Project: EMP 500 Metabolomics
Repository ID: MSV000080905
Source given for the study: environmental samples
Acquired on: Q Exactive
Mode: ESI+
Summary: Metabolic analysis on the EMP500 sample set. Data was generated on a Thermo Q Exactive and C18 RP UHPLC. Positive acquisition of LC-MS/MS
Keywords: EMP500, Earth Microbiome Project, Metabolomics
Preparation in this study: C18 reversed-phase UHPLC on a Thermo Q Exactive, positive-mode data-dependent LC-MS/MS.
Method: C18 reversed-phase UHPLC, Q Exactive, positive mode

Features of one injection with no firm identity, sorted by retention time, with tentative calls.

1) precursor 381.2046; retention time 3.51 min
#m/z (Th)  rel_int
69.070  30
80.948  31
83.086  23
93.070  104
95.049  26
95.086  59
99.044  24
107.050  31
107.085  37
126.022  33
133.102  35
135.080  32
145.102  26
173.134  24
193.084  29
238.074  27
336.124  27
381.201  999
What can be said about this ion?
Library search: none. No formula scored well. Low-mass fragments fit 145.102 C11H13+, 133.102 C10H13+, 107.085 C8H11+, 107.050 C7H7O+, 95.086 C7H11+, 95.049 C6H7O+, 93.070 C7H9+, 83.086 C6H11+, 69.070 C5H9+.

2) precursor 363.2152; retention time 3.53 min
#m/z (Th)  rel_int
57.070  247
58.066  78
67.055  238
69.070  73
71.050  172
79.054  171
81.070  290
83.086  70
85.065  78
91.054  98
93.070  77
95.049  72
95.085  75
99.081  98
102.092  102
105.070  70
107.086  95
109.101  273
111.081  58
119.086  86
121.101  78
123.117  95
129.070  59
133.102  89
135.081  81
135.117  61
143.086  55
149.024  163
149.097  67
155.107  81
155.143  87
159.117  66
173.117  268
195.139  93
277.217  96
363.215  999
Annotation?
Likely formula C19H32O5 ([M+Na]+, ion C19H32NaO5+). (p = 0.72).
Fragment ions: 363.215 C19H32NaO5+ precursor; 277.217 C18H29O2+; 195.139 C12H19O2+; 173.117 C9H17O3+; 159.117 C12H15+; 155.143 C10H19O+; 155.107 C9H15O2+; 149.097 C10H13O+; 149.024 C8H5O3+; 143.086 C11H11+; 135.117 C10H15+; 135.081 C9H11O+; 133.102 C10H13+; 129.070 C10H9+; 123.117 C9H15+; 121.101 C9H13+; 119.086 C9H11+; 111.081 C7H11O+; 109.101 C8H13+; 107.086 C8H11+; 105.070 C8H9+; 99.081 C6H11O+; 95.085 C7H11+; 95.049 C6H7O+; 93.070 C7H9+; 91.054 C7H7+; 85.065 C5H9O+; 83.086 C6H11+; 81.070 C6H9+; 79.054 C6H7+; 71.050 C4H7O+; 69.070 C5H9+; 67.055 C5H7+; 57.070 C4H9+

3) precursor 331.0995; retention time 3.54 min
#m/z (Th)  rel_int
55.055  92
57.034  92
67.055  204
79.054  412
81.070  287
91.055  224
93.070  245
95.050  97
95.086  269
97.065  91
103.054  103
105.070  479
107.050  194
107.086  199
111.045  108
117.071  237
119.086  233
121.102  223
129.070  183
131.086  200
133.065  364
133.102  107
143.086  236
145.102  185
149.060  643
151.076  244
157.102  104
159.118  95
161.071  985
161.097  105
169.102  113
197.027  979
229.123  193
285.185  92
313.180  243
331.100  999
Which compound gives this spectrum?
Ion formula C18H19O4S+; adduct and structure open. (p = 0.96).
Fragment ions: 331.100 C18H19O4S+ precursor; 229.123 C15H17O2+; 197.027 C9H9O3S+; 169.102 C13H13+; 161.097 C11H13O+; 159.118 C12H15+; 157.102 C12H13+; 151.076 C9H11O2+; 149.060 C9H9O2+; 145.102 C11H13+; 143.086 C11H11+; 133.102 C10H13+; 133.065 C9H9O+; 131.086 C10H11+; 129.070 C10H9+; 121.102 C9H13+; 119.086 C9H11+; 117.071 C9H9+; 111.045 C6H7O2+; 107.086 C8H11+; 107.050 C7H7O+; 105.070 C8H9+; 103.054 C8H7+; 97.065 C6H9O+; 95.086 C7H11+; 95.050 C6H7O+; 93.070 C7H9+; 91.055 C7H7+; 81.070 C6H9+; 79.054 C6H7+; 67.055 C5H7+; 57.034 C3H5O+; 55.055 C4H7+

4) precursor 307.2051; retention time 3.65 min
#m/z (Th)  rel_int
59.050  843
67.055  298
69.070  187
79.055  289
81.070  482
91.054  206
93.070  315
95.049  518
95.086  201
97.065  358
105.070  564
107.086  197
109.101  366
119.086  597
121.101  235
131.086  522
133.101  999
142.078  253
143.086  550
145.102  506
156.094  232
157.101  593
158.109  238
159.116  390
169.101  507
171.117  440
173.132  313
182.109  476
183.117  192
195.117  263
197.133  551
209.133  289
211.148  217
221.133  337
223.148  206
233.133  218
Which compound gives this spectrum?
Best ion formula, uncertain: C22H27O+. (p = 0.81).
Fragment ions: 233.133 C18H17+; 223.148 C17H19+; 221.133 C17H17+; 211.148 C16H19+; 209.133 C16H17+; 197.133 C15H17+; 195.117 C15H15+; 183.117 C14H15+; 182.109 C14H14+•; 173.132 C13H17+; 171.117 C13H15+; 169.101 C13H13+; 159.116 C12H15+; 158.109 C12H14+•; 157.101 C12H13+; 156.094 C12H12+•; 145.102 C11H13+; 143.086 C11H11+; 142.078 C11H10+•; 133.101 C10H13+; 131.086 C10H11+; 121.101 C9H13+; 119.086 C9H11+; 109.101 C8H13+; 107.086 C8H11+; 105.070 C8H9+; 97.065 C6H9O+; 95.086 C7H11+; 95.049 C6H7O+; 93.070 C7H9+; 91.054 C7H7+; 81.070 C6H9+; 79.055 C6H7+; 69.070 C5H9+; 67.055 C5H7+; 59.050 C3H7O+

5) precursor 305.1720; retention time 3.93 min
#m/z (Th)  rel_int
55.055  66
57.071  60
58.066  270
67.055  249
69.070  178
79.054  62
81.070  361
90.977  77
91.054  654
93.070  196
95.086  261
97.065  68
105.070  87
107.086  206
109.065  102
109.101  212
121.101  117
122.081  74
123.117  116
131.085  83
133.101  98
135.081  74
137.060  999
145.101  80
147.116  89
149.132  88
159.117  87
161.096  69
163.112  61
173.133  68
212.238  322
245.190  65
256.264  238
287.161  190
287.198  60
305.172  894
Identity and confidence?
Best ion formula, uncertain: C16H26NaO4+. (p = 0.66).
Fragment ions: 305.172 C16H26NaO4+ precursor; 173.133 C13H17+; 163.112 C11H15O+; 161.096 C11H13O+; 159.117 C12H15+; 149.132 C11H17+; 147.116 C11H15+; 145.101 C11H13+; 137.060 C8H9O2+; 135.081 C9H11O+; 133.101 C10H13+; 131.085 C10H11+; 123.117 C9H15+; 121.101 C9H13+; 109.101 C8H13+; 109.065 C7H9O+; 107.086 C8H11+; 105.070 C8H9+; 97.065 C6H9O+; 95.086 C7H11+; 93.070 C7H9+; 91.054 C7H7+; 81.070 C6H9+; 79.054 C6H7+; 69.070 C5H9+; 67.055 C5H7+; 57.071 C4H9+; 55.055 C4H7+

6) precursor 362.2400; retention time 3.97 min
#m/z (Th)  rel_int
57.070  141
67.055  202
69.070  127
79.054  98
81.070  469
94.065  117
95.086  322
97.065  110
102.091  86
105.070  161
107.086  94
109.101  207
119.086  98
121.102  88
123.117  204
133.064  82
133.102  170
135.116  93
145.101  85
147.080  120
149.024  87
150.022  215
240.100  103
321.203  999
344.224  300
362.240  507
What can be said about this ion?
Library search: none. No formula scored well. Low-mass fragments fit 145.101 C11H13+, 135.116 C10H15+, 133.102 C10H13+, 123.117 C9H15+, 121.102 C9H13+, 119.086 C9H11+, 109.101 C8H13+, 107.086 C8H11+, 105.070 C8H9+, 102.091 C5H12NO+, 95.086 C7H11+, 94.065 C6H8N+, 81.070 C6H9+, 79.054 C6H7+, 69.070 C5H9+, 67.055 C5H7+, 57.070 C4H9+.

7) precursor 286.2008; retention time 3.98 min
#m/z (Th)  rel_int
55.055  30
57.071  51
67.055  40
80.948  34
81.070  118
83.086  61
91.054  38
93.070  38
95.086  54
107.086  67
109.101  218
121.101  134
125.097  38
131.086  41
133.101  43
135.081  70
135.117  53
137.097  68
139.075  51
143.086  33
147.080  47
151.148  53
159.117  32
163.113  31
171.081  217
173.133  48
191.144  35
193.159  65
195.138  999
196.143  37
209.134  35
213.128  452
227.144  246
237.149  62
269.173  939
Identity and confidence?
Likely formula C15H24O4 ([M+NH4]+, ion C15H28NO4+).

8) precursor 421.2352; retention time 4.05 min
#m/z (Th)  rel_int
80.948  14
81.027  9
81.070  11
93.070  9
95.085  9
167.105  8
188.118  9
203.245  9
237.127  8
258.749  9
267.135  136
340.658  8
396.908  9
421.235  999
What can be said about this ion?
Best ion formula, uncertain: C25H34NaO4+. (p = 0.71).
Fragment ions: 421.235 C25H34NaO4+ precursor; 267.135 C16H20NaO2+; 237.127 C17H17O+; 167.105 C8H16NaO2+; 95.085 C7H11+; 93.070 C7H9+; 81.070 C6H9+

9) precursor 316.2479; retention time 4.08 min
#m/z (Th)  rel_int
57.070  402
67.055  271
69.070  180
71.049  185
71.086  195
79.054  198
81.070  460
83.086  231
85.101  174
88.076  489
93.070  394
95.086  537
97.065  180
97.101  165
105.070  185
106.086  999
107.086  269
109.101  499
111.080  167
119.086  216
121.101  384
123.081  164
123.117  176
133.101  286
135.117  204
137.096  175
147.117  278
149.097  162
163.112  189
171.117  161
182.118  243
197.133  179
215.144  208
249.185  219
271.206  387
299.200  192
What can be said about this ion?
Best ion formula, uncertain: C17H34NO4+. (p = 0.70).
Fragment ions: 249.185 C16H25O2+; 171.117 C13H15+; 163.112 C11H15O+; 149.097 C10H13O+; 147.117 C11H15+; 137.096 C9H13O+; 135.117 C10H15+; 133.101 C10H13+; 123.117 C9H15+; 123.081 C8H11O+; 121.101 C9H13+; 119.086 C9H11+; 111.080 C7H11O+; 109.101 C8H13+; 107.086 C8H11+; 106.086 C4H12NO2+; 105.070 C8H9+; 97.101 C7H13+; 97.065 C6H9O+; 95.086 C7H11+; 93.070 C7H9+; 88.076 C4H10NO+; 85.101 C6H13+; 83.086 C6H11+; 81.070 C6H9+; 79.054 C6H7+; 71.086 C5H11+; 71.049 C4H7O+; 69.070 C5H9+; 67.055 C5H7+; 57.070 C4H9+

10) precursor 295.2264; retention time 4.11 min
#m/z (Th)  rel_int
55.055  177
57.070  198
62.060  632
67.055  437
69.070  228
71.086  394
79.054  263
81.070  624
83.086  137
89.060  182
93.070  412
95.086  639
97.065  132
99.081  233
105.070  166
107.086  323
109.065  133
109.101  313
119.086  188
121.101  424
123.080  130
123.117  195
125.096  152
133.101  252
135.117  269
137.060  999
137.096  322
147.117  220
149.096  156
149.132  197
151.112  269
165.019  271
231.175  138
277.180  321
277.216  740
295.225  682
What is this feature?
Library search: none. No formula scored well. Losses from the precursor: H2O to 277.216. Low-mass fragments fit 149.132 C11H17+, 149.096 C10H13O+, 147.117 C11H15+, 137.096 C9H13O+, 135.117 C10H15+, 133.101 C10H13+, 125.096 C8H13O+, 123.117 C9H15+, 123.080 C8H11O+, 121.101 C9H13+, 119.086 C9H11+, 109.101 C8H13+, 109.065 C7H9O+, 107.086 C8H11+, 105.070 C8H9+, 99.081 C6H11O+, 97.065 C6H9O+, 95.086 C7H11+, 93.070 C7H9+, 89.060 C4H9O2+, 83.086 C6H11+, 81.070 C6H9+, 79.054 C6H7+, 71.086 C5H11+, 69.070 C5H9+, 67.055 C5H7+, 62.060 C2H8NO+, 57.070 C4H9+, 55.055 C4H7+.

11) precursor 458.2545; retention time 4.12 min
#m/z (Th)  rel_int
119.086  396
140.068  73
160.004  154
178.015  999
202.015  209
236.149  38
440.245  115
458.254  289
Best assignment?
Best ion formula, uncertain: C26H36NO6+. A better scan would help confirm this. (p = 0.81).
Fragment ions: 458.254 C26H36NO6+ precursor; 440.245 C26H34NO5+; 119.086 C9H11+

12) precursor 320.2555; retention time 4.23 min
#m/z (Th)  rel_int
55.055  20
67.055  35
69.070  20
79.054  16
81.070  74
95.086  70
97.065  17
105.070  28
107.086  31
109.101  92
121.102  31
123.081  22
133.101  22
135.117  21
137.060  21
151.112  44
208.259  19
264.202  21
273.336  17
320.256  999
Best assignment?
Best ion formula, uncertain: C18H35NNaO2+. This ion alone may not settle the call. (p = 0.63).
Fragment ions: 320.256 C18H35NNaO2+ precursor; 151.112 C10H15O+; 135.117 C10H15+; 133.101 C10H13+; 123.081 C8H11O+; 121.102 C9H13+; 109.101 C8H13+; 107.086 C8H11+; 105.070 C8H9+; 97.065 C6H9O+; 95.086 C7H11+; 81.070 C6H9+; 79.054 C6H7+; 69.070 C5H9+; 67.055 C5H7+; 55.055 C4H7+

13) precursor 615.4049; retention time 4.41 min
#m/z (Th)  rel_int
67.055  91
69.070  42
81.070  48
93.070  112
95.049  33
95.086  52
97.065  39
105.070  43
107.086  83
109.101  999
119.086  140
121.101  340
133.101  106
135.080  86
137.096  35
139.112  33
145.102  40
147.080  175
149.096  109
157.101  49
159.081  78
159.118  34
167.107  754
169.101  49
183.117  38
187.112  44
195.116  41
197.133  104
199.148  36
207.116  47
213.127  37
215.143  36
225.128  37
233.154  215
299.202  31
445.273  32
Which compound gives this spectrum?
Likely formula C40H54O5 ([M+H]+, ion C40H55O5+). (p = 0.75).
Fragment ions: 233.154 C15H21O2+; 207.116 C16H15+; 197.133 C15H17+; 195.116 C15H15+; 187.112 C13H15O+; 169.101 C13H13+; 167.107 C10H15O2+; 159.081 C11H11O+; 157.101 C12H13+; 149.096 C10H13O+; 147.080 C10H11O+; 145.102 C11H13+; 135.080 C9H11O+; 133.101 C10H13+; 121.101 C9H13+; 119.086 C9H11+; 109.101 C8H13+; 107.086 C8H11+; 105.070 C8H9+; 95.086 C7H11+; 93.070 C7H9+; 81.070 C6H9+; 69.070 C5H9+; 67.055 C5H7+

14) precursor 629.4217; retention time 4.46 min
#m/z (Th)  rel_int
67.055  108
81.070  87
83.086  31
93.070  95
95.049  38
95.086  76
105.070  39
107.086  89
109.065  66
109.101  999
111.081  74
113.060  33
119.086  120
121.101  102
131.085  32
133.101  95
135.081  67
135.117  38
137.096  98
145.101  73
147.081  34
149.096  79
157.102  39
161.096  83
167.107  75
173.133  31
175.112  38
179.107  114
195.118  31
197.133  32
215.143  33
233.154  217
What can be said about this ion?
Best ion formula, uncertain: C41H57O5+. (p = 0.71).
Fragment ions: 233.154 C15H21O2+; 179.107 C11H15O2+; 167.107 C10H15O2+; 161.096 C11H13O+; 149.096 C10H13O+; 145.101 C11H13+; 137.096 C9H13O+; 135.081 C9H11O+; 133.101 C10H13+; 121.101 C9H13+; 119.086 C9H11+; 111.081 C7H11O+; 109.101 C8H13+; 109.065 C7H9O+; 107.086 C8H11+; 95.086 C7H11+; 93.070 C7H9+; 81.070 C6H9+; 67.055 C5H7+

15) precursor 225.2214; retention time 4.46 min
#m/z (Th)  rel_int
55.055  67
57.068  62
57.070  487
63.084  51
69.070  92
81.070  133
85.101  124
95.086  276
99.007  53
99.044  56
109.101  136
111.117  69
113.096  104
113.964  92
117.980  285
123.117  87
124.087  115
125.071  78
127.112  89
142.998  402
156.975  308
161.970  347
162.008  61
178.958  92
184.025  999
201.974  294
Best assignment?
Ion formula C15H29O+; adduct and structure open. Some main peaks are unassigned, so the spectrum may be mixed.

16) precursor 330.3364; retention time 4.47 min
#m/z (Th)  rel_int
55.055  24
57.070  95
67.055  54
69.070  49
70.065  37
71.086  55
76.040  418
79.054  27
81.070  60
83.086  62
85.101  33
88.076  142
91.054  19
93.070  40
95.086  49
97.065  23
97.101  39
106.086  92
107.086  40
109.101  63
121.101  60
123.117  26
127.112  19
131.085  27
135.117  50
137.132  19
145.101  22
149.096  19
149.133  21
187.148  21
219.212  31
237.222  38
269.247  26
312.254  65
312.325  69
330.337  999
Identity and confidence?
Best ion formula, uncertain: C20H44NO2+. (p = 0.86).
Candidates for C20H40O2 [M+NH4]+, with the chance of each: eicosanoate, CCCCCCCCCCCCCCCCCCCC(=O)O, p=0.25; none of these, p=0.75
Fragment ions: 330.337 C20H44NO2+ precursor; 149.133 C11H17+; 137.132 C10H17+; 135.117 C10H15+; 127.112 C8H15O+; 123.117 C9H15+; 121.101 C9H13+; 109.101 C8H13+; 107.086 C8H11+; 106.086 C4H12NO2+; 97.101 C7H13+; 97.065 C6H9O+; 95.086 C7H11+; 93.070 C7H9+; 88.076 C4H10NO+; 85.101 C6H13+; 83.086 C6H11+; 81.070 C6H9+; 79.054 C6H7+; 76.040 C2H6NO2+; 71.086 C5H11+; 70.065 C4H8N+; 69.070 C5H9+; 67.055 C5H7+; 57.070 C4H9+; 55.055 C4H7+
